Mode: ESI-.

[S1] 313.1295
96.9602=2.1; 155.0718=2.8; 159.0667=2.9; 199.0979=100.0 C10H15O4-; 200.1012=10.9; 201.1134=2.4; 229.1083=2.8; 267.0851=5.7; 313.1295=2.2 C15H21O7- precursor
-> C15H21O7-; most likely C15H22O7 as [M-H]-. No structure assigned. This scan alone may not settle the call. Confidence 0.85.
Structure candidates for C15H22O7 [M-H]-, most likely first: Harzianoic acid B, CC(=CCCC1(C)C(C(=O)O)CC1C(C)(O)C(=O)O)C(=O)O (0.24) | other (0.76)

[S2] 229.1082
81.0344=2.2 C5H5O-; 95.0503=5.6 C6H7O-; 101.0246=1.7 C4H5O3-; 109.0663=2.2 C7H9O-; 113.0612=2.3 C6H9O2-; 115.0406=1.5 C5H7O3-; 125.0611=2.2; 133.0662=2.2 C9H9O- (C2H8O4 lost); 151.0768=9.3 C9H11O2- (C2H6O3 lost); 153.0924=1.3 C9H13O2- (C2H4O3 lost); 157.0509=1.7 C7H9O4- (C4H8O lost); 179.0722=2.8 C10H11O3- (CH6O2 lost); 183.1029=5.6 C10H15O3- (CH2O2 lost); 197.0822=8.7 C10H13O4- (CH4O lost); 229.1083=100.0 C11H17O5- precursor
-> Best ion formula, uncertain: C11H17O5-. Confidence 0.80.

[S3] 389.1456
96.9603=70.5; 112.9861=45.5; 115.0405=38.2 C5H7O3-; 115.9212=27.8; 116.9290=38.6; 136.0772=37.8; 157.0510=41.3 C7H9O4-; 169.0874=49.3 C9H13O3-; 174.9565=33.7; 185.0459=32.3 C8H9O5-; 185.0823=40.2 C9H13O4-; 187.0616=36.5 C8H11O5-; 199.0616=25.9 C9H11O5-; 199.0980=83.5 C10H15O4-; 201.0773=100.0 C9H13O5-; 215.0103=28.0; 215.0927=45.8 C10H15O5-; 217.1084=25.2 C10H17O5-; 329.1245=25.1 C15H21O8- (C2H4O2 lost); 343.1400=37.8 C16H23O8- (CH2O2 lost); 371.1350=37.9 C17H23O9- (H2O lost); 389.1457=41.7 C17H25O10- precursor
-> Best ion formula, uncertain: C17H25O10-. This scan alone may not settle the call. Confidence 0.81.

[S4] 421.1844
58.0055=5.5; 69.0342=2.5; 73.0292=5.8 C3H5O2-; 123.0820=7.1 C8H11O-; 137.0975=4.4 C9H13O-; 155.1080=5.0 C9H15O2-; 181.0875=14.3 C10H13O3-; 199.0979=100.0 C10H15O4-; 200.1014=4.6; 221.0799=4.9 C10H14NaO4-; 421.1847=75.0 C20H30NaO8- precursor
-> Best ion formula, uncertain: C20H30NaO8-. This ion alone may not settle the call. Confidence 0.76.

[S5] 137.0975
69.0342=97.9 C4H5O- (C5H8 lost); 93.0346=67.6 C6H5O- (C3H8 lost); 122.0378=50.2; 137.0975=100.0 C9H13O- precursor
-> C9H13O-; most likely C9H14O as [M-H]-. No structure assigned. Confidence 0.73.

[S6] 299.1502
96.9603=66.8; 96.9697=23.6; 112.9861=50.7; 115.0405=35.3 C5H7O3-; 115.9211=24.2; 116.9290=35.3; 157.0510=33.2 C7H9O4-; 171.0668=32.1 C8H11O4-; 174.9565=36.2; 185.0459=30.3 C8H9O5-; 185.0823=45.8 C9H13O4-; 187.0616=58.9 C8H11O5-; 199.0616=38.6 C9H11O5-; 199.0980=100.0 C10H15O4-; 201.0773=78.5 C9H13O5- (C6H10O lost); 203.0929=26.8 C9H15O5- (C6H8O lost); 213.0773=50.2 C10H13O5- (C5H10O lost); 215.0103=32.6; 215.0927=68.1 C10H15O5- (C5H8O lost); 231.0876=38.1 C10H15O6- (C5H8 lost); 269.1033=68.3 C13H17O6- (C2H6 lost); 299.1502=52.6 C15H23O6- precursor
-> Best ion formula, uncertain: C15H23O6-. Confidence 0.52.

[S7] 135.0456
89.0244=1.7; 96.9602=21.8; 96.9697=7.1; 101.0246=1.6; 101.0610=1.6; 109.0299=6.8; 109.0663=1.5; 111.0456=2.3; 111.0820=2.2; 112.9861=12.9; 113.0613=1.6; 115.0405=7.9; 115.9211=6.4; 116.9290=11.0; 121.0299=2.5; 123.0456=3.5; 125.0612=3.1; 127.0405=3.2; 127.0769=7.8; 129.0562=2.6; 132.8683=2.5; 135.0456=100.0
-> The ion is C8H7O2-. Possibly formed in the source.

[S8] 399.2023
73.0292=2.1; 137.0976=4.6 C9H13O-; 181.0874=2.8; 199.0980=100.0 C10H15O4-; 200.1013=6.0
-> Best ion formula, uncertain: C20H31O8-. Confidence 0.79.

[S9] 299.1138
96.9602=27.3; 109.0299=19.5 C6H5O2-; 112.9861=15.0; 115.0405=13.3 C5H7O3-; 116.9290=14.8; 135.0456=17.7 C8H7O2-; 141.0562=12.8 C7H9O3-; 141.0926=11.1 C8H13O2-; 169.0874=12.6 C9H13O3-; 171.0667=100.0 C8H11O4-; 172.0701=9.5; 174.9564=12.5; 185.0459=11.0 C8H9O5-; 185.0822=25.1 C9H13O4-; 187.0616=13.2 C8H11O5-; 199.0979=38.6 C10H15O4-; 201.0773=20.8 C9H13O5- (C5H6O2 lost); 201.1136=44.2 C10H17O4- (C4H2O3 lost); 215.0102=10.8; 215.0927=16.7 C10H15O5- (C4H4O2 lost); 219.0876=13.6 C9H15O6- (C5H4O lost); 299.1137=27.1 C14H19O7- precursor
-> Best ion formula, uncertain: C14H19O7-. Confidence 0.54.

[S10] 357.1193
96.9603=100.0; 112.9861=62.1; 115.0405=42.5 C5H7O3-; 116.9290=51.3; 155.0719=39.1 C8H11O3-; 157.0510=45.7 C7H9O4-; 174.9565=52.6; 185.0459=35.7 C8H9O5-; 185.0823=60.2 C9H13O4-; 187.0616=63.6 C8H11O5-; 199.0616=34.7 C9H11O5-; 199.0980=83.3 C10H15O4-; 201.0773=63.3 C9H13O5-; 213.0773=88.9 C10H13O5-; 215.0103=40.5; 215.0927=80.5 C10H15O5-; 217.1084=37.7 C10H17O5-; 229.0720=34.4 C10H13O6-; 231.0877=41.1 C10H15O6-; 313.1296=57.8 C15H21O7- (CO2 lost); 343.1400=40.4; 357.1194=37.0 C16H21O9- precursor
-> Best ion formula, uncertain: C16H21O9-. Confidence 0.56.

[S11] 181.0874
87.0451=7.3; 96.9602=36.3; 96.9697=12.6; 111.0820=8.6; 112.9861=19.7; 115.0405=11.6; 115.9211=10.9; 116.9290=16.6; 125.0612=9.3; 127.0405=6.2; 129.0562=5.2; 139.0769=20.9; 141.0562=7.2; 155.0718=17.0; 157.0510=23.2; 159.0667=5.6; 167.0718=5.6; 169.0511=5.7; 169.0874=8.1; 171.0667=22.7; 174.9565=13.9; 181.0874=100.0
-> Best ion formula, uncertain: C10H13O3-. Much of the strong signal is not assigned to this ion.

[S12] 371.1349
96.9603=100.0; 112.9861=64.2; 115.0405=67.4 C5H7O3-; 115.9212=41.4; 116.9290=58.2; 155.0719=41.1 C8H11O3-; 157.0510=66.1 C7H9O4-; 169.0875=43.6 C9H13O3-; 174.9565=53.7; 185.0459=56.0 C8H9O5-; 185.0823=61.3 C9H13O4-; 187.0616=51.7 C8H11O5-; 199.0980=97.1 C10H15O4-; 201.0773=92.1 C9H13O5-; 213.0773=43.5 C10H13O5-; 215.0103=42.4; 215.0927=71.6 C10H15O5-; 231.0877=42.1 C10H15O6-; 255.1241=45.1 C13H19O5-; 313.1297=49.4 C15H21O7- (C2H2O2 lost); 343.1400=46.9 C16H23O8- (CO lost); 371.1349=53.9 C17H23O9- precursor
-> C17H23O9-; most likely C17H24O9 as [M-H]-. No structure assigned. This scan alone may not settle the call. Confidence 0.78.

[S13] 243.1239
96.9603=80.8; 96.9697=29.3; 112.9861=61.8; 115.0405=35.5 C5H7O3-; 116.9290=42.8; 155.0719=60.9 C8H11O3- (C4H8O2 lost); 157.0510=41.2 C7H9O4- (C5H10O lost); 167.0354=35.0; 171.0668=39.5 C8H11O4- (C4H8O lost); 174.9565=45.7; 185.0459=37.0 C8H9O5- (C4H10 lost); 185.0823=56.8 C9H13O4- (C3H6O lost); 187.0616=80.6 C8H11O5- (C4H8 lost); 199.0616=44.0 C9H11O5- (C3H8 lost); 199.0980=100.0 C10H15O4- (C2H4O lost); 201.0773=75.7 C9H13O5- (C3H6 lost); 203.0930=28.4 C9H15O5- (C3H4 lost); 215.0103=39.0; 215.0927=85.9 C10H15O5- (C2H4 lost); 229.1084=44.3 C11H17O5- (CH2 lost); 231.0877=35.2; 243.1239=65.6 C12H19O5- precursor
-> The ion is C12H19O5-. This scan alone may not settle the call. Confidence 0.96.

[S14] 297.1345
96.9602=36.0; 112.9861=26.6; 115.0405=21.4 C5H7O3-; 116.9290=21.8; 157.0510=22.5 C7H9O4-; 157.0874=16.7 C8H13O3-; 171.0667=22.6 C8H11O4-; 174.9565=22.1; 185.0459=15.3 C8H9O5-; 185.0823=27.1 C9H13O4-; 187.0616=27.6 C8H11O5-; 187.0979=15.1 C9H15O4-; 197.0823=16.3 C10H13O4-; 199.0617=17.8 C9H11O5- (C6H10O lost); 199.0979=100.0 C10H15O4- (C5H6O2 lost); 201.0772=40.8 C9H13O5- (C6H8O lost); 213.0773=21.4 C10H13O5- (C5H8O lost); 215.0102=16.7; 215.0927=44.5 C10H15O5- (C5H6O lost); 227.0928=26.8 C11H15O5- (C4H6O lost); 229.1083=18.0 C11H17O5- (C4H4O lost); 297.1345=54.9 C15H21O6- precursor
-> Best ion formula, uncertain: C15H21O6-. Confidence 0.56.

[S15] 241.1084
96.9603=84.9; 96.9697=26.0; 112.9861=45.5; 115.0405=29.8 C5H7O3-; 115.9212=32.3; 116.9290=47.5; 157.0510=42.1 C7H9O4- (C5H8O lost); 171.0667=21.2 C8H11O4- (C4H6O lost); 174.9565=44.8; 185.0823=48.7 C9H13O4- (C3H4O lost); 187.0616=24.0 C8H11O5- (C4H6 lost); 197.1187=21.1 C11H17O3- (CO2 lost); 199.0616=25.9 C9H11O5- (C3H6 lost); 199.0980=66.4 C10H15O4- (C2H2O lost); 201.0773=60.4 C9H13O5- (C3H4 lost); 201.1136=40.6; 203.0929=70.6 C9H15O5- (C3H2 lost); 213.0772=34.4 C10H13O5- (C2H4 lost); 215.0103=33.4; 215.0927=79.7 C10H15O5- (C2H2 lost); 231.0876=26.3; 241.1084=100.0 C12H17O5- precursor
-> The ion is C12H17O5-. This scan alone may not settle the call. Confidence 0.98.

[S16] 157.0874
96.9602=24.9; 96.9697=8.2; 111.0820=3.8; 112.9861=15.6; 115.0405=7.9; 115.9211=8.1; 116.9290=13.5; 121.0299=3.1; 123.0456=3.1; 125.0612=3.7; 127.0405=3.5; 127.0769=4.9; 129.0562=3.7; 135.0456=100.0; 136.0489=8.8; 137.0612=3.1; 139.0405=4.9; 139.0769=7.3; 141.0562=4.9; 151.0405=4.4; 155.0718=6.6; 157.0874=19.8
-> Best ion formula, uncertain: C8H13O3-. Much of the strong signal is not assigned to this ion.

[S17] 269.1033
96.9602=66.8; 96.9697=25.7; 112.9861=48.0; 115.0405=39.6 C5H7O3-; 116.9290=36.9; 157.0510=36.6 C7H9O4-; 171.0667=34.0 C8H11O4- (C5H6O2 lost); 173.0822=30.5 C8H13O4- (C5H4O2 lost); 174.9564=34.2; 185.0822=50.1 C9H13O4- (C4H4O2 lost); 187.0615=51.2 C8H11O5- (C5H6O lost); 199.0616=34.6 C9H11O5- (C4H6O lost); 199.0979=100.0 C10H15O4- (C3H2O2 lost); 201.0772=92.0 C9H13O5- (C4H4O lost); 203.0929=26.3 C9H15O5- (C4H2O lost); 213.0772=25.6 C10H13O5- (C3H4O lost); 215.0102=31.3; 215.0927=69.4 C10H15O5- (C3H2O lost); 229.1083=30.2; 231.0876=32.9 C10H15O6- (C3H2 lost); 243.1239=30.9; 269.1032=81.9 C13H17O6- precursor
-> C13H17O6-; most likely C13H18O6 as [M-H]-. No structure assigned. This scan alone may not settle the call. Confidence 0.88.

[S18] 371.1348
59.0133=10.4 C2H3O2-; 66.0301=4.0; 71.0499=3.1; 73.0292=3.3; 111.0456=3.0; 115.0404=21.2 C5H7O3-; 125.0614=10.5; 127.0405=7.3 C6H7O3-; 139.0769=3.4; 143.0718=11.7 C7H11O3-; 157.0510=9.3 C7H9O4-; 169.0511=9.4 C8H9O4-; 183.0668=3.1; 187.0615=100.0 C8H11O5-; 188.0651=4.5; 201.0772=31.8 C9H13O5-; 291.1613=4.7; 353.1611=4.1; 371.1351=61.0 C17H23O9- precursor
-> C17H23O9-; most likely C17H24O9 as [M-H]-. No structure assigned. Confidence 0.84.

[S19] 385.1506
96.9602=64.8; 112.9861=51.4; 115.0405=32.2 C5H7O3-; 116.9290=34.3; 157.0510=35.1 C7H9O4-; 171.0667=34.3 C8H11O4-; 174.9565=37.9; 185.0823=47.5 C9H13O4-; 187.0615=54.0 C8H11O5-; 199.0616=33.9 C9H11O5-; 199.0979=100.0 C10H15O4-; 201.0772=69.6 C9H13O5-; 213.0772=67.1 C10H13O5-; 215.0102=31.6; 215.0927=68.8 C10H15O5-; 299.1502=33.7 C15H23O6- (C3H2O3 lost); 327.1451=45.0 C16H23O7- (C2H2O2 lost); 355.1400=32.3 C17H23O8- (CH2O lost); 357.1557=42.1 C17H25O8- (CO lost); 371.1348=99.7 C17H23O9- (CH2 lost); 373.1505=35.1; 385.1505=63.5 C18H25O9- precursor
-> Best ion formula, uncertain: C18H25O9-. Confidence 0.56.

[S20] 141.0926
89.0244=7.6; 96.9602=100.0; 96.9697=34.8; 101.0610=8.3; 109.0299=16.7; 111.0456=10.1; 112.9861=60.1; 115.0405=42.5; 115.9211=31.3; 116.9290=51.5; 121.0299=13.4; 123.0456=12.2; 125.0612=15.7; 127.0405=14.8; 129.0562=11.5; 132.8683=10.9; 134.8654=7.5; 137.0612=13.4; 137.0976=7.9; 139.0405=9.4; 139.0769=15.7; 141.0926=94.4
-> The ion is C8H13O2-. Much of the strong signal is not assigned to this ion.

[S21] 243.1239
96.9602=41.1; 112.9861=25.5; 116.9290=24.8; 135.0456=33.7; 139.0769=23.0 C8H11O2-; 157.0510=28.8 C7H9O4- (C5H10O lost); 157.0874=19.5 C8H13O3- (C4H6O2 lost); 167.0717=21.1 C9H11O3- (C3H8O2 lost); 169.0874=19.9 C9H13O3- (C3H6O2 lost); 171.0667=29.2 C8H11O4- (C4H8O lost); 185.0822=34.8 C9H13O4- (C3H6O lost); 187.0616=21.5 C8H11O5- (C4H8 lost); 187.0979=20.8 C9H15O4- (C3H4O lost); 197.0823=18.9 C10H13O4- (C2H6O lost); 199.0616=39.2 C9H11O5- (C3H8 lost); 199.0979=34.9 C10H15O4- (C2H4O lost); 201.0772=33.4 C9H13O5- (C3H6 lost); 209.0822=100.0 C11H13O4- (CH6O lost); 215.0927=44.4 C10H15O5- (C2H4 lost); 217.1084=28.7 C10H17O5- (C2H2 lost); 231.0875=69.5; 243.1239=30.1 C12H19O5- precursor
-> Best ion formula, uncertain: C12H19O5-. Confidence 0.54.

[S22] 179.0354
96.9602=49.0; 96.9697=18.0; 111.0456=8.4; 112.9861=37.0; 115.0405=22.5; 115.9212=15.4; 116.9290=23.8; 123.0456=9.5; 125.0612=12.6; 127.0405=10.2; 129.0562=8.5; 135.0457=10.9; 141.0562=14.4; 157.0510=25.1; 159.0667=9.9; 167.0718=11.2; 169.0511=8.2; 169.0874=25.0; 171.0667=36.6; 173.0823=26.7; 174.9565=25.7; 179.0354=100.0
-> Best ion formula, uncertain: C9H7O4-. Much of the strong signal is not assigned to this ion.
